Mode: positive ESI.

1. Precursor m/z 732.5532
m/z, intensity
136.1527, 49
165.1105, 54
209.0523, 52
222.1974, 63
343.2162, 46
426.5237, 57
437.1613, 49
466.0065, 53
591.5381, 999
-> Best ion formula, uncertain: C40H79NO8P+. Elutes at 15.3 min.

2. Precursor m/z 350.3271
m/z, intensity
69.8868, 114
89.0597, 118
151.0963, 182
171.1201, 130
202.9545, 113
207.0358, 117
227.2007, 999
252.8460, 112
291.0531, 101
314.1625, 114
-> By mass alone: 151.0963 C6H15O4+, 89.0597 C4H9O2+. Elutes at 15.1 min.

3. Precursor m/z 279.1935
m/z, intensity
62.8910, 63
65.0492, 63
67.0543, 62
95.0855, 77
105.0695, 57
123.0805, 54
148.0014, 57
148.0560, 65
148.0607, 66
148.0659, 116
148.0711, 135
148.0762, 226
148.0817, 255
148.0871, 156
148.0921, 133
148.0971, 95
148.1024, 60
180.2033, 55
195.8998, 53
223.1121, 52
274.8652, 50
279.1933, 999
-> By mass alone: 123.0805 C8H11O+, 105.0695 C8H9+, 95.0855 C7H11+, 67.0543 C5H7+. Elutes at 14.2 min.

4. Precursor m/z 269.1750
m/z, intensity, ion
57.0698, 115, C4H9+
73.0647, 68, C4H9O+
95.0854, 82, C7H11+
107.0854, 66, C8H11+
109.1011, 208, C8H13+
111.0804, 58, C7H11O+
135.0803, 112, C9H11O+
137.0961, 64, C9H13O+
139.0753, 130, C8H11O2+
148.0642, 59, 
148.0693, 55, 
148.0746, 78, 
148.0802, 92, 
148.0858, 70, 
148.0909, 64, 
148.0962, 52, 
149.1324, 144, C11H17+
151.1480, 92, C11H19+
167.1430, 87, C11H19O+
191.1429, 63, C13H19O+ (loss of C2H6O3)
195.1380, 999, C12H19O2+ (loss of C3H6O2)
269.1747, 157, C15H25O4+ (precursor)
-> C15H25O4+; most likely C15H24O4 as [M+H]+. No structure assigned. Elutes at 14.2 min.

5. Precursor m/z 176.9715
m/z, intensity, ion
64.9787, 49, 
78.9943, 42, 
91.0542, 44, 
97.0049, 56, CH6O3P+ (loss of HPO3)
98.9841, 456, 
148.0725, 46, 
148.0777, 75, 
148.0833, 70, 
148.0935, 41, 
158.9607, 999, CH5O5P2+ (loss of H2O)
176.9713, 802, CH7O6P2+ (precursor)
-> Tentatively Medronic acid, O=P(O)(O)CP(=O)(O)O (CH6O6P2, [M+H]+). The call may need more than this one scan. Elutes at 14.3 min.
Possible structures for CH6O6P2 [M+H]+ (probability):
  55% Medronic acid, O=P(O)(O)CP(=O)(O)O
  45% none of these

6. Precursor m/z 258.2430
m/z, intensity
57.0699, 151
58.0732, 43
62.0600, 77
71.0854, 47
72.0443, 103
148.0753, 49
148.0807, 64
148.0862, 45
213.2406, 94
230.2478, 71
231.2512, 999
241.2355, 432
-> Best ion formula, uncertain: C15H32NO2+. Much of the strong signal is not assigned to this ion. Elutes at 14.9 min.

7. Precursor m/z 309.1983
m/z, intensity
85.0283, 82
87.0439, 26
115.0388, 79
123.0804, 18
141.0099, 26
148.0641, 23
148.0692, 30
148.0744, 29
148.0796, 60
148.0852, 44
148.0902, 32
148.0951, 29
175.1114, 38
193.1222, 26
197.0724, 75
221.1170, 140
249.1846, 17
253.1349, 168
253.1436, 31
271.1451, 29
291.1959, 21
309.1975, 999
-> Neutral losses: C4H8 to 253.1349. By mass alone: 123.0804 C8H11O+, 87.0439 C4H7O2+, 85.0283 C4H5O2+. Elutes at 14.8 min.

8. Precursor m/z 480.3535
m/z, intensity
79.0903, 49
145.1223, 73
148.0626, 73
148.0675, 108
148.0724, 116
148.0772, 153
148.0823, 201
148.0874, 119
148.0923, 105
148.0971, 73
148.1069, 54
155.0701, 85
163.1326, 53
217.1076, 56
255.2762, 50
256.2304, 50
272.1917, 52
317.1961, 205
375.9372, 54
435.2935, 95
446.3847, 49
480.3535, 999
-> By mass alone: 163.1326 C8H19O3+, 155.0701 C8H11O3+, 145.1223 C8H17O2+. Elutes at 14.8 min.

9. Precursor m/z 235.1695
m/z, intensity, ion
57.0699, 259, C4H9+ from *C(C)(C)C
91.0542, 11, C7H7+ benzyl/tropylium
95.0855, 12, C7H11+
109.1012, 15, C8H13+
110.0713, 23, 
123.0441, 15, C7H7O2+
148.0657, 14, 
148.0705, 12, 
148.0758, 17, 
148.0814, 27, 
148.0865, 17, 
148.0914, 14, 
148.0966, 12, 
179.1067, 229, C11H15O2+ from *c1cc(C=O)cc(C(C)(C)C)c1O
235.1693, 999, C15H23O2+ (precursor)
-> [M+H]+ of C15H22O2, probably 3,5-Ditert-butyl-4-hydroxybenzaldehyde, CC(C)(C)c1cc(C=O)cc(C(C)(C)C)c1O. Elutes at 14.9 min.
Possible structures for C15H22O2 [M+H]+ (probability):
  84% 3,5-Ditert-butyl-4-hydroxybenzaldehyde, CC(C)(C)c1cc(C=O)cc(C(C)(C)C)c1O
  6% 3,5-Di-tert-butylsalicylaldehyde, CC(C)(C)c1cc(C=O)c(O)c(C(C)(C)C)c1
  10% none of these

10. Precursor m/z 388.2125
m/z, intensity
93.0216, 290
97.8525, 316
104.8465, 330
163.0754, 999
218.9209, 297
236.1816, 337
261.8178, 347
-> Best ion formula, uncertain: C22H30NO5+. This scan alone may not settle the call. Much of the strong signal is not assigned to this ion. Elutes at 14.9 min.

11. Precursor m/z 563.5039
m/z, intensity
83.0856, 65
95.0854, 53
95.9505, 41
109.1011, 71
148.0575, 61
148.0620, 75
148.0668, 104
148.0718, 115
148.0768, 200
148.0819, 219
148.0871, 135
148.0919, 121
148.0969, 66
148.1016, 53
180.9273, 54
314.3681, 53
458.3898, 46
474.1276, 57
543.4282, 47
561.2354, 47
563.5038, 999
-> Best ion formula, uncertain: C36H67O4+. This scan alone may not settle the call. Elutes at 15.3 min.

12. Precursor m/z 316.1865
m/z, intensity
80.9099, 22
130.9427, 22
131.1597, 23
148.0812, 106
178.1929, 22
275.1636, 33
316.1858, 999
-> No confident match or formula. Elutes at 14.9 min.

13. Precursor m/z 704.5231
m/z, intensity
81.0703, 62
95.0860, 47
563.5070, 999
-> The ion is C38H75NO8P+. Elutes at 15.3 min.

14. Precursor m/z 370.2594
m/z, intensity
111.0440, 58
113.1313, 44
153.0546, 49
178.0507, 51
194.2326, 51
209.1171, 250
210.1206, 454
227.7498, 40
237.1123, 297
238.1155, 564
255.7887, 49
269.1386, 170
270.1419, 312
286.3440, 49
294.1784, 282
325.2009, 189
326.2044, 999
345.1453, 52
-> Neutral losses: C2H7N to 325.2009. By mass alone: 111.0440 C6H7O2+. Elutes at 14.5 min.

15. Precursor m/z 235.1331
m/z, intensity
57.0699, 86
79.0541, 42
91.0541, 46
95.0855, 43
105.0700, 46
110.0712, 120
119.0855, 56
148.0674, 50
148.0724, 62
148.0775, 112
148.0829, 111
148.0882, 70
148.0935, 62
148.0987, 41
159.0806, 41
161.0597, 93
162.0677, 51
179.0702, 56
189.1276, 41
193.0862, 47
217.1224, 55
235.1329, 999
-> Neutral losses: H2O to 217.1224, C3H6 to 193.0862, CH2O2 to 189.1276, C4H8 to 179.0702. By mass alone: 119.0855 C9H11+, 105.0700 C8H9+, 95.0855 C7H11+, 91.0541 C7H7+, 79.0541 C6H7+, 57.0699 C4H9+. Possible markers: 91.0541 (benzyl or tropylium). Elutes at 14.5 min.

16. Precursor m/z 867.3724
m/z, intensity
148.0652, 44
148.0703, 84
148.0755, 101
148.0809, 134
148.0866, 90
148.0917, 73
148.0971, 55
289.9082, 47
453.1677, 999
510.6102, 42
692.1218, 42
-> Unassigned. Elutes at 14.1 min.

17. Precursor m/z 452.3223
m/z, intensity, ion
89.0597, 496, C4H9O2+
111.0441, 150, C6H7O2+
145.1223, 586, C8H17O2+
148.0572, 72, 
148.0672, 139, 
148.0723, 165, 
148.0775, 207, 
148.0831, 256, 
148.0884, 146, 
148.0937, 125, 
148.0985, 98, 
155.0703, 707, C8H11O3+
157.0860, 155, C8H13O3+
163.1328, 709, C8H19O3+
173.0809, 132, C8H13O4+
217.1073, 291, C10H17O5+
255.1592, 285, 
261.1332, 91, 
273.1697, 186, 
316.1861, 772, 
317.1960, 999, 
435.2955, 216, C22H43O8+ (loss of NH3)
-> Best ion formula, uncertain: C22H46NO8+. Elutes at 14.8 min.

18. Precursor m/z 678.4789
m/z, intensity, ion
85.1011, 45, C6H13+
89.0596, 270, C4H9O2+
91.9017, 44, 
127.8852, 44, 
133.0859, 188, C6H13O3+
143.1535, 46, 
175.0964, 54, C8H15O4+
177.1976, 47, 
247.2056, 106, C17H27O+
271.0024, 42, 
291.2318, 180, C19H31O2+
314.7152, 52, 
424.1320, 49, 
467.2362, 53, 
468.2379, 92, 
475.6610, 43, 
479.5194, 44, 
538.3160, 78, 
558.9817, 42, 
608.3956, 164, 
661.4521, 526, C35H65O11+ (loss of NH3)
678.4780, 999, C35H68NO11+ (precursor)
-> C35H68NO11+; most likely C35H64O11 as [M+NH4]+. No structure assigned. Elutes at 15.2 min.
Possible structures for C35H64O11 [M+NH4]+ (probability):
  44% CCCCCCCCCc1ccc(OCCOCCOCCOCCOCCOCCOCCOCCOCCOCCO)cc1
  56% none of these

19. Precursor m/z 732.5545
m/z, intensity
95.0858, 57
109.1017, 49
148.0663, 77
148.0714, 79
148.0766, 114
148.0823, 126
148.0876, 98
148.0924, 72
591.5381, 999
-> The ion is C40H79NO8P+. This scan alone may not settle the call. Elutes at 14.6 min.

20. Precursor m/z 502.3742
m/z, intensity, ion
71.0854, 95, C5H11+
89.0597, 287, 
121.0648, 181, C8H9O+
133.0858, 265, 
148.0631, 83, 
148.0677, 117, 
148.0724, 108, 
148.0773, 201, 
148.0826, 194, 
148.0875, 119, 
148.0923, 124, 
148.0973, 95, 
165.0910, 217, C10H13O2+
177.1119, 140, 
209.1170, 76, C12H17O3+
247.2059, 91, C17H27O+
291.2318, 194, 
335.2589, 87, 
359.2066, 603, C18H31O7+
444.8466, 60, 
485.3476, 999, C27H49O7+ (loss of NH3)
502.3745, 206, C27H52NO7+ (precursor)
-> Best ion formula, uncertain: C27H52NO7+. Elutes at 15.2 min.
Possible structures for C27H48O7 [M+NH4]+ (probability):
  38% CCCCCCCCCc1ccc(OCCOCCOCCOCCOCCOCCO)cc1
  6% CCCCCCCCCc1ccccc1OCCOCCOCCOCCOCCOCCO
  56% none of these

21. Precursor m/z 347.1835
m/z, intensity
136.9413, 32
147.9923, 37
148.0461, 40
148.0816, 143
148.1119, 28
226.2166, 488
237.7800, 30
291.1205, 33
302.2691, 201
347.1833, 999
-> Best ion formula, uncertain: C18H28NaO5+. This ion alone may not settle the call. Elutes at 14.6 min.

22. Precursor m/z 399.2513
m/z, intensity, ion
83.0854, 103, C6H11+
98.9841, 125, H4O4P+
101.0960, 190, C6H13O+ from *CCOCCCC
143.0105, 96, C2H8O5P+
148.0638, 59, 
148.0687, 69, 
148.0737, 63, 
148.0785, 109, 
148.0837, 128, 
148.0887, 85, 
148.0938, 71, 
148.0986, 67, 
148.1032, 40, 
199.0731, 999, C6H16O5P+
299.1621, 778, C12H28O6P+ from *OP(=O)(OCCOCCCC)OCCOCCCC
399.2512, 255, C18H40O7P+ (precursor)
-> [M+H]+ of C18H39O7P, probably Tri(butoxyethyl)phosphate, CCCCOCCOP(=O)(OCCOCCCC)OCCOCCCC. Likely class: Organic phosphoric acids and derivatives. Elutes at 14.9 min.
Possible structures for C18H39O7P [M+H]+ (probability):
  87% Tri(butoxyethyl)phosphate, CCCCOCCOP(=O)(OCCOCCCC)OCCOCCCC
  13% none of these

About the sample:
MS platform: Orbitrap Fusion Lumos
Preparation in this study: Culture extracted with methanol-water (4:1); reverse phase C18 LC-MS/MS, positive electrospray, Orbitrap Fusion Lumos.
Run details: strain: BL21(DE3); run type: medium control; method: C18 reverse phase, positive ESI, Orbitrap Fusion Lumos; material: bacterial culture; extract: methanol-water (4:1); bile acid set: conjugated (TG); genotype: expressing Bifidobacterium bile salt hydrolase
Title: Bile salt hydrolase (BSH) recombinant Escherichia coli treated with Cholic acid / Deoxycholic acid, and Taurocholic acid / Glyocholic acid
